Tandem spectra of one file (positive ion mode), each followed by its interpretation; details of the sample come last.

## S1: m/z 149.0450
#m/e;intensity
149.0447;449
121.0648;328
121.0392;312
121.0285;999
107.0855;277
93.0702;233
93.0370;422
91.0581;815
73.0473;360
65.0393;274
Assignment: Unknown. Elutes at 5.7 min.

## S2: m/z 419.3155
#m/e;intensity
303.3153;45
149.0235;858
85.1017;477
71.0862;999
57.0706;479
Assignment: Likely formula C26H42O4 ([M+H]+, ion C26H43O4+). Elutes at 5.8 min.
Fragment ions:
- 149.0235 = C8H5O3+
- 85.1017 = C6H13+
- 71.0862 = C5H11+
- 57.0706 = C4H9+
Possible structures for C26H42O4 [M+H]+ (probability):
- Diisononyl phthalate, CC(C)CCCCCCOC(=O)c1ccccc1C(=O)OCCCCCCC(C)C: 0.30
- Bis(3,5,5-trimethylhexyl) phthalate, CC(CCOC(=O)c1ccccc1C(=O)OCCC(C)CC(C)(C)C)CC(C)(C)C: 0.05
- bis(2,4-dimethylheptyl) benzene-1,2-dicarboxylate, CCCC(C)CC(C)COC(=O)c1ccccc1C(=O)OCC(C)CC(C)CCC: 0.03
- other: 0.62

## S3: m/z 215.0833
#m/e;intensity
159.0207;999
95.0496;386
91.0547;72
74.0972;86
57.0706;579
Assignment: Likely formula C10H15O3P ([M+H]+, ion C10H16O3P+). Elutes at 5.8 min.
Fragment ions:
- 159.0207 = C6H8O3P+
- 91.0547 = C7H7+
- 57.0706 = C4H9+
Possible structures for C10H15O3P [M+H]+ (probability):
- tert-butyl(phenoxy)phosphinic acid, CC(C)(C)P(=O)(O)Oc1ccccc1: 0.14
- (2-tert-butylphenyl) dihydrogen phosphite, CC(C)(C)c1ccccc1OP(O)O: 0.04
- other: 0.82

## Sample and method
Organisms in the study include: Botrytis cinerea, Bacillus subtilis
Mass spectrometer: Q Exactive HF
This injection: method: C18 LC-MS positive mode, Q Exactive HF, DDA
Project: Botrytis-Bacillus - Interaction
Tags: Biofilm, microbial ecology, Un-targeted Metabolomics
